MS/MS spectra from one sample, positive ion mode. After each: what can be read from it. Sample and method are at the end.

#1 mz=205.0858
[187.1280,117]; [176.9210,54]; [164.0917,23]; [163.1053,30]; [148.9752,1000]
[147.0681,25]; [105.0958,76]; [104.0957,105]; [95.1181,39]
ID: Ion formula probably C12H13O3+. This scan alone may not settle the call. Some main peaks are unassigned, so the spectrum may be mixed. Retention 716 s.

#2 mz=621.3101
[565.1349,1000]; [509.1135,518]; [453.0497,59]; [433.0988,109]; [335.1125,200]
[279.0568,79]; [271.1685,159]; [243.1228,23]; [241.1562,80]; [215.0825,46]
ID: The ion is C33H51O7P2+. This scan alone may not settle the call. Some main peaks are unassigned, so the spectrum may be mixed. Retention 717 s.

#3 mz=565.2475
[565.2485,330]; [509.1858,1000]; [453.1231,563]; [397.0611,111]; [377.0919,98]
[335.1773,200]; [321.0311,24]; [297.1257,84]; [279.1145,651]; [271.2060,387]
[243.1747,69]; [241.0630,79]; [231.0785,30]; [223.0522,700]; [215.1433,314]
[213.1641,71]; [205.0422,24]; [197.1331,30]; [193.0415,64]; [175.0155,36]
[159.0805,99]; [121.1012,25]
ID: Ion formula probably C29H43O7P2+. Retention 721 s.
Peak assignments: 565.2485: C29H43O7P2+ (precursor); 509.1858: C25H35O7P2+ (loss of C4H8); 453.1231: C21H27O7P2+; 397.0611: C17H19O7P2+; 377.0919: C15H23O7P2+; 335.1773: C19H28O3P+; 297.1257: C15H22O4P+; 279.1145: C15H20O3P+; 271.2060: C19H27O+; 243.1747: C17H23O+; 241.0630: C11H14O4P+; 223.0522: C11H12O3P+; 215.1433: C15H19O+; 213.1641: C16H21+; 159.0805: C11H11O+

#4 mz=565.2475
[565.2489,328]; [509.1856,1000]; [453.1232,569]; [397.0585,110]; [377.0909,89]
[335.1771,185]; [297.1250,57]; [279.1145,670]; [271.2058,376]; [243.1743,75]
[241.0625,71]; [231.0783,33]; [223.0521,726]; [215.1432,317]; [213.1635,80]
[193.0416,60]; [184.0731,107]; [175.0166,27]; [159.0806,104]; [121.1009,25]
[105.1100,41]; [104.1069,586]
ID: Ion formula probably C29H43O7P2+. Retention 730 s.
Peak assignments: 565.2489: C29H43O7P2+ (precursor); 509.1856: C25H35O7P2+ (loss of C4H8); 453.1232: C21H27O7P2+; 377.0909: C15H23O7P2+; 335.1771: C19H28O3P+; 297.1250: C15H22O4P+; 279.1145: C15H20O3P+; 271.2058: C19H27O+; 243.1743: C17H23O+; 241.0625: C11H14O4P+; 223.0521: C11H12O3P+; 215.1432: C15H19O+; 213.1635: C16H21+; 184.0731: C9H12O4+•; 159.0806: C11H11O+

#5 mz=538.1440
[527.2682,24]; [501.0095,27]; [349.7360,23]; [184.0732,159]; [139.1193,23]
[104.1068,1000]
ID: Formula candidates: C22H30NNaO11P+ (score 0.15, explains 69%). Small ions: 104.1068 C5H14NO+. Possible markers: 104.1068 (choline). Retention 733 s.

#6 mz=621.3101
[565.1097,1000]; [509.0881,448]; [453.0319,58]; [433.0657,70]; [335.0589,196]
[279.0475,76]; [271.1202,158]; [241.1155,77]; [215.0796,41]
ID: The ion is C33H51O7P2+. This scan alone may not settle the call. Some main peaks are unassigned, so the spectrum may be mixed. Retention 735 s.

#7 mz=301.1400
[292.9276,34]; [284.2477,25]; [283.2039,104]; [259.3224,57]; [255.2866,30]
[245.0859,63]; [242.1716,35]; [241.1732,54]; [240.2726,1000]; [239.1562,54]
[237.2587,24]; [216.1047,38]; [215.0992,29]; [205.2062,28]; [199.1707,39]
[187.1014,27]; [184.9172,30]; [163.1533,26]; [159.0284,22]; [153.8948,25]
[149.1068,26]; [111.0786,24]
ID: The ion is C16H22NaO4+. Another ion of the same compound would help confirm this. Retention 737 s.

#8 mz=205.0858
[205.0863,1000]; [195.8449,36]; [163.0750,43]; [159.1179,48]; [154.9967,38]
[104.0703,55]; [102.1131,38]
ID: The ion is C12H13O3+. This scan alone may not settle the call. Retention 739 s.

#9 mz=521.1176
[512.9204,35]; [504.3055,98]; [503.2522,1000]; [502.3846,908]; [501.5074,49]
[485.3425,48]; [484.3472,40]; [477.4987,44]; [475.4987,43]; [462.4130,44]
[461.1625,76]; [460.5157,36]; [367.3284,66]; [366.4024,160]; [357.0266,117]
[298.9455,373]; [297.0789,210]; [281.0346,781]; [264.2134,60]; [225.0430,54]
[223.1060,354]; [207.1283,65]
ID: Reads as siloxane background ion. This scan alone may not settle the call. Retention 742 s.

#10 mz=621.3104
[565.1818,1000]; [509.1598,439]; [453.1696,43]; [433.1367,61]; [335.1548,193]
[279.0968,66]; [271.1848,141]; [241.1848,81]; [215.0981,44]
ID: The ion is C33H51O7P2+. This scan alone may not settle the call. Some main peaks are unassigned, so the spectrum may be mixed. Retention 746 s.

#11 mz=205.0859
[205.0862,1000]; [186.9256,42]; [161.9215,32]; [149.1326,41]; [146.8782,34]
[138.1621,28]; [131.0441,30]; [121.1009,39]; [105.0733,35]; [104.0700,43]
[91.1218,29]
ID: The ion is C12H13O3+. This scan alone may not settle the call. Retention 751 s.

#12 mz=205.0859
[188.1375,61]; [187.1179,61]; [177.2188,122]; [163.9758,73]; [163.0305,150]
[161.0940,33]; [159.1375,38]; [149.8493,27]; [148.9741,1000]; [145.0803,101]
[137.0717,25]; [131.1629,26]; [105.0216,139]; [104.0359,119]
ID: The ion is C12H13O3+. This scan alone may not settle the call. Some main peaks are unassigned, so the spectrum may be mixed. Retention 751 s.

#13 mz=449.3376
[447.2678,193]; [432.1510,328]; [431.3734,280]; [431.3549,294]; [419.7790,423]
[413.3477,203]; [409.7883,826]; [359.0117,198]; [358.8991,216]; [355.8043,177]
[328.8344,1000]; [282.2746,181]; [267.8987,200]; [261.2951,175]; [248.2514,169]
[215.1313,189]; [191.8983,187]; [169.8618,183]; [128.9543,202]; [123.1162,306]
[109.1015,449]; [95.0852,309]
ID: Ion formula probably C26H45N2O4+. This scan alone may not settle the call. Retention 755 s.

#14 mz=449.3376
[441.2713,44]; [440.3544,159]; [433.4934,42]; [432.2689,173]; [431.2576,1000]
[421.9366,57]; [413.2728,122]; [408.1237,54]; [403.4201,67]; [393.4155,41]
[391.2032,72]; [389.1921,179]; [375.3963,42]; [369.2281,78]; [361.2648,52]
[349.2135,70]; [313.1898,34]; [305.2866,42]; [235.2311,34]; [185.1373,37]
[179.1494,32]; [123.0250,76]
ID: Ion formula probably C26H45N2O4+. This scan alone may not settle the call. Some main peaks are unassigned, so the spectrum may be mixed. Retention 756 s.

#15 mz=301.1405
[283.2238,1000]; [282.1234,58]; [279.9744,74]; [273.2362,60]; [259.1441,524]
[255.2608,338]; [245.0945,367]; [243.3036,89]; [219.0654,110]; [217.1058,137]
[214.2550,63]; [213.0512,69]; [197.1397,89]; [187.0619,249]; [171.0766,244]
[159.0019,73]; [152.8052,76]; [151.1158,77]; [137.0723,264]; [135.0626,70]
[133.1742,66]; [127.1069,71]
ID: Ion formula probably C16H22NaO4+. This scan alone may not settle the call. Retention 759 s.

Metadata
Sample origin: Homo sapiens
Acquired on: LTQ Velos ETD
Sample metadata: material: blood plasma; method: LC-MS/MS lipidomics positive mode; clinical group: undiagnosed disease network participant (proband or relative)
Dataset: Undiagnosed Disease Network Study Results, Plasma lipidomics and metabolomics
